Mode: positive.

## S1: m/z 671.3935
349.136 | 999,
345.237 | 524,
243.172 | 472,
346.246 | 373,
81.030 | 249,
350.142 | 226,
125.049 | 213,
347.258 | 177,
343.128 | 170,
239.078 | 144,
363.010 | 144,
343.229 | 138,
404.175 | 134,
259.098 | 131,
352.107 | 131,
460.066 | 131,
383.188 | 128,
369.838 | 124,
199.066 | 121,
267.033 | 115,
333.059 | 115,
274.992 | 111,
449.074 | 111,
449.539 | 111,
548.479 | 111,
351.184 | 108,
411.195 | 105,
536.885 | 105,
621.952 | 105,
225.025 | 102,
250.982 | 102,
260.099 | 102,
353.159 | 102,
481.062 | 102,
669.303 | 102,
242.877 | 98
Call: Ion formula probably C38H51N6O5+. A better scan would help confirm this. Confidence 0.72. tR 9.0 min.
Peaks: m/z 225.025 C7H5N4O5+; m/z 243.172 C15H21N3+•; m/z 259.098 C16H11N4+; m/z 260.099 C8H14N5O5+; m/z 343.229 C25H29N+•; m/z 347.258 C22H35O3+; m/z 351.184 C25H23N2+; m/z 352.107 C22H14N3O2+; m/z 353.159 C19H21N4O3+; m/z 404.175 C29H24O2+•; m/z 411.195 C28H27O3+

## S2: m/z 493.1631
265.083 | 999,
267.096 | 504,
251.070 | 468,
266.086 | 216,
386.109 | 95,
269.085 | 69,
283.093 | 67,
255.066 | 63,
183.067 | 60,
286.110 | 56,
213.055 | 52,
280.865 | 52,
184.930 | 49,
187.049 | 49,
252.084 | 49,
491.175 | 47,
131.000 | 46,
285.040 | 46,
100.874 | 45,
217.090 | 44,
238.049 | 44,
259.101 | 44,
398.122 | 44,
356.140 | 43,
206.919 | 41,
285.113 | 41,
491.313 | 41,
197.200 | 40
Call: Likely formula C29H26O6 ([M+Na]+, ion C29H26NaO6+). A better scan would help confirm this. Confidence 0.74. tR 9.0 min.
Peaks: m/z 213.055 C13H9O3+; m/z 251.070 C16H11O3+; m/z 255.066 C15H11O4+; m/z 265.083 C15H14NaO3+; m/z 283.093 C15H16NaO4+; m/z 285.040 C15H9O6+; m/z 285.113 C17H17O4+

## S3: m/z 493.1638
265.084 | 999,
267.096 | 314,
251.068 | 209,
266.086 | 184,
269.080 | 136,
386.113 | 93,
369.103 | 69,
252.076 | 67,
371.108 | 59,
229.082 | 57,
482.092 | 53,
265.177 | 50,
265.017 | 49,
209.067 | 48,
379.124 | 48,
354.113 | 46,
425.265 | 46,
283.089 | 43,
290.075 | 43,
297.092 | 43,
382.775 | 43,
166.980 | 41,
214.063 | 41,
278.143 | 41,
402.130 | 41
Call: Likely formula C29H26O6 ([M+Na]+, ion C29H26NaO6+). A better scan would help confirm this. Confidence 0.74. tR 8.9 min.
Peaks: m/z 251.068 C14H12NaO3+; m/z 265.084 C15H14NaO3+; m/z 269.080 C16H13O4+; m/z 297.092 C21H13O2+; m/z 371.108 C27H15O2+

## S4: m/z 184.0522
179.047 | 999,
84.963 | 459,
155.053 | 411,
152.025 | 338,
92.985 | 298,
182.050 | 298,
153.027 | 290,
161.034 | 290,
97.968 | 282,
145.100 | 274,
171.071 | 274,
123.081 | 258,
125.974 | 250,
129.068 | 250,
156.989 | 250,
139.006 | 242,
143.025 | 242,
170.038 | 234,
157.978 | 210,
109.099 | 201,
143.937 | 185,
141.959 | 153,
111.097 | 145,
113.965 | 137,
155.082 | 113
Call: Neutral losses: CH4O to 152.025. Low-mass fragments fit 123.081 C8H11O+. tR 8.9 min.

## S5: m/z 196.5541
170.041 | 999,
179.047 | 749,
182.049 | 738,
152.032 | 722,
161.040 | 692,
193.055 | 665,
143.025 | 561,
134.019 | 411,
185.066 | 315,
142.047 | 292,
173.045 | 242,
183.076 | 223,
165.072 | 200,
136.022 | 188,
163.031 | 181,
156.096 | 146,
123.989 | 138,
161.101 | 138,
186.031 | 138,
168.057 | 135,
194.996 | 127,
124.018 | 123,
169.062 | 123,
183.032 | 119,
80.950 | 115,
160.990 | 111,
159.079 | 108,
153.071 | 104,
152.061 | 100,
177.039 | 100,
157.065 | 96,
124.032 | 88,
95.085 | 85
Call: No confident match or formula. tR 9.0 min.

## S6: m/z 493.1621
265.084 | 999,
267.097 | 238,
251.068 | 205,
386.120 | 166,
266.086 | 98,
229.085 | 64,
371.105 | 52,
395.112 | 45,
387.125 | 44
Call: Likely formula C29H26O6 ([M+Na]+, ion C29H26NaO6+). A better scan would help confirm this. Confidence 0.74. tR 9.0 min.
Peaks: m/z 251.068 C14H12NaO3+; m/z 265.084 C15H14NaO3+

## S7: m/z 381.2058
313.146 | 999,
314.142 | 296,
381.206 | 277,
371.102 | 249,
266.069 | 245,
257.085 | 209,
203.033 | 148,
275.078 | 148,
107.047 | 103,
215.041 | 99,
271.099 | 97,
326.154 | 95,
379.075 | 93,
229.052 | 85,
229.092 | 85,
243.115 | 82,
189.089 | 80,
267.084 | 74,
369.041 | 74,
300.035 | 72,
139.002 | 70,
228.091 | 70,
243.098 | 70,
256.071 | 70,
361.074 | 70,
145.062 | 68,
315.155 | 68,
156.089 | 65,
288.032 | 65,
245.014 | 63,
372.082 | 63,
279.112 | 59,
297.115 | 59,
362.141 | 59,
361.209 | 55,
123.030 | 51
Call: Ion formula probably C24H29O4+. A better scan would help confirm this. tR 9.0 min.

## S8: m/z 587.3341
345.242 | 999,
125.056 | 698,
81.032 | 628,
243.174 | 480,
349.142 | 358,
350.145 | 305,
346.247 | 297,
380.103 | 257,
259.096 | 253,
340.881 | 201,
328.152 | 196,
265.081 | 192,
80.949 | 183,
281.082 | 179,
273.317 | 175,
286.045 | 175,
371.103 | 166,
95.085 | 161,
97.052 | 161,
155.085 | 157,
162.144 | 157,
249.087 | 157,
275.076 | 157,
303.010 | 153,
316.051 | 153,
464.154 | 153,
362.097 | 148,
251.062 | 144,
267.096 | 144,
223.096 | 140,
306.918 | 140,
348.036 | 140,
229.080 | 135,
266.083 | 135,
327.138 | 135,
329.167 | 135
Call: Low-mass fragments fit 155.085 C12H11+, 95.085 C7H11+. tR 8.9 min.

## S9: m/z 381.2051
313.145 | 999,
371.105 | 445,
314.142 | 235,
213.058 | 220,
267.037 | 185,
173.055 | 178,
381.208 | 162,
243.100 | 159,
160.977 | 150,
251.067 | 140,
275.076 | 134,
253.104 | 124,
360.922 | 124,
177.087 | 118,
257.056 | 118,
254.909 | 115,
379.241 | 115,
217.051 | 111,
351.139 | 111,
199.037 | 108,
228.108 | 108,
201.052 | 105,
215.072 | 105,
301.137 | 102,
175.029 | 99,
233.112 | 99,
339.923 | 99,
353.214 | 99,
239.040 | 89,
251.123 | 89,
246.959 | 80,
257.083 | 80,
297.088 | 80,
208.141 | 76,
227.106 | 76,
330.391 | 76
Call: Ion formula probably C24H29O4+. A better scan would help confirm this. Much of the strong signal is not assigned to this ion. tR 8.9 min.

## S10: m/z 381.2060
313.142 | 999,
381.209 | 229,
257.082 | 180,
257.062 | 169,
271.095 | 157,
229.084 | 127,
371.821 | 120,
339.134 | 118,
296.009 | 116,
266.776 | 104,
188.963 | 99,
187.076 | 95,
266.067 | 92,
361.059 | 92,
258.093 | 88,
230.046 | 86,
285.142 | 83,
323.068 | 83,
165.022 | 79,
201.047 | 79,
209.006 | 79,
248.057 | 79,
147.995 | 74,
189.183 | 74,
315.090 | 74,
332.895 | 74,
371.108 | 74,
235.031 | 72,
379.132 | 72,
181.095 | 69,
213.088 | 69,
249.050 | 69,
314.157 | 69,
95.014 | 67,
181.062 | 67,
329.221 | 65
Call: Ion formula probably C24H29O4+. Confidence 0.54. tR 9.0 min.
Peaks: m/z 187.076 C12H11O2+; m/z 271.095 C16H15O4+; m/z 313.142 C19H21O4+ (loss of C5H8); m/z 381.209 C24H29O4+ precursor

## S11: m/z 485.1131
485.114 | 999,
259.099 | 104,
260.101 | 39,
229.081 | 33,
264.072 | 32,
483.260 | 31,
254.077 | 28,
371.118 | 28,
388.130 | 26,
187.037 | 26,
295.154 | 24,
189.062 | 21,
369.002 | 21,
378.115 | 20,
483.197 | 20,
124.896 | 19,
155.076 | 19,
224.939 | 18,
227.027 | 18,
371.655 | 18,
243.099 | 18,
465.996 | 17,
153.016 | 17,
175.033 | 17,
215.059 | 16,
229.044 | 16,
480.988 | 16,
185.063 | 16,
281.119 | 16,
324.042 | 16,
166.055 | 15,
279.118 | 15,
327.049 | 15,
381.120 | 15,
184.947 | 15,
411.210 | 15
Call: Ion formula probably C23H21F3N2NaO3S+. Another ion of the same compound would help confirm this. Confidence 0.79. tR 9.0 min.
Peaks: m/z 327.049 C18H12FO3S+; m/z 369.002 C17H7F3NNaO2S+•; m/z 485.114 C23H21F3N2NaO3S+ precursor

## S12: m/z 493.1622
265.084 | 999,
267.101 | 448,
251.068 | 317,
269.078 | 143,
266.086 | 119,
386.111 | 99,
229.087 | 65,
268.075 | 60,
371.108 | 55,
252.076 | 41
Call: Ion formula probably C29H26NaO6+. Confidence 0.69. tR 9.0 min.
Peaks: m/z 251.068 C14H12NaO3+; m/z 265.084 C15H14NaO3+; m/z 267.101 C17H15O3+; m/z 269.078 C14H14NaO4+; m/z 371.108 C27H15O2+

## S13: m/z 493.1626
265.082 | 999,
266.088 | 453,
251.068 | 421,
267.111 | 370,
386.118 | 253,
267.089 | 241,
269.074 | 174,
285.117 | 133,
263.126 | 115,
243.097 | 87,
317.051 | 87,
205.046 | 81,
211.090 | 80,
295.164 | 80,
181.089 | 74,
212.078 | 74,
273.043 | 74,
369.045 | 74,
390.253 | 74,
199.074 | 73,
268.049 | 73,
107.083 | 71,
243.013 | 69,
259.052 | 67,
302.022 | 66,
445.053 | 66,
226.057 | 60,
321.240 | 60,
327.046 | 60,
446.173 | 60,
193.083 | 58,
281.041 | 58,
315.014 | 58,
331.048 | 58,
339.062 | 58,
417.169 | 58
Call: Ion formula probably C29H26NaO6+. A better scan would help confirm this. tR 8.9 min.

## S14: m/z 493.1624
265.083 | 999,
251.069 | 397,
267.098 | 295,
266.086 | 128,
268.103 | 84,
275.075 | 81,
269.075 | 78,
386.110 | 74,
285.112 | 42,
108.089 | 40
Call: Likely formula C29H26O6 ([M+Na]+, ion C29H26NaO6+). A better scan would help confirm this. Confidence 0.77. tR 8.9 min.
Peaks: m/z 265.083 C15H14NaO3+; m/z 267.098 C15H16NaO3+; m/z 285.112 C17H17O4+

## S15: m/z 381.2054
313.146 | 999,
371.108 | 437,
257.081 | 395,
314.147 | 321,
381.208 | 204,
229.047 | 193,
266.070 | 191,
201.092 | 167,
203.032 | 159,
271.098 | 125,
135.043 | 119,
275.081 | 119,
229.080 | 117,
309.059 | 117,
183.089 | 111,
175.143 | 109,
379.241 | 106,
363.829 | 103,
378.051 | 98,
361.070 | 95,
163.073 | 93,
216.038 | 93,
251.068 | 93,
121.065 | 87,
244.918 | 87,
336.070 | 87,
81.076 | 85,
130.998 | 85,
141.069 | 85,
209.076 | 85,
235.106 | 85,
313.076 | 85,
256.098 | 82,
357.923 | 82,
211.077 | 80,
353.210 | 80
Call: Ion formula probably C24H29O4+. A better scan would help confirm this. tR 8.9 min.

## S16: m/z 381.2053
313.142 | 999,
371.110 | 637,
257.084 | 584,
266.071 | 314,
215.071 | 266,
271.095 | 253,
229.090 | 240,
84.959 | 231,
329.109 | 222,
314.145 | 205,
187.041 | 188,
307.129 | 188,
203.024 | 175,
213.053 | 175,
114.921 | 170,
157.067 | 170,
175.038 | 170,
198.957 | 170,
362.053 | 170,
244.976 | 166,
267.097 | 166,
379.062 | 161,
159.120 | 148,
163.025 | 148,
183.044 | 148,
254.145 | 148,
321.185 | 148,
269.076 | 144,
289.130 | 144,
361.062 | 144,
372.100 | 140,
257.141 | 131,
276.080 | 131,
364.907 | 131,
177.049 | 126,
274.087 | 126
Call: Ion formula probably C24H29O4+. A better scan would help confirm this. Much of the strong signal is not assigned to this ion. tR 8.9 min.

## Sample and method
MS platform: maXis 4G
Method: maXis 4G LC-MS
Run type: blank
Study: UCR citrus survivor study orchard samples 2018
Keywords: citrus, greening, HLB, leaf, orchard, florida
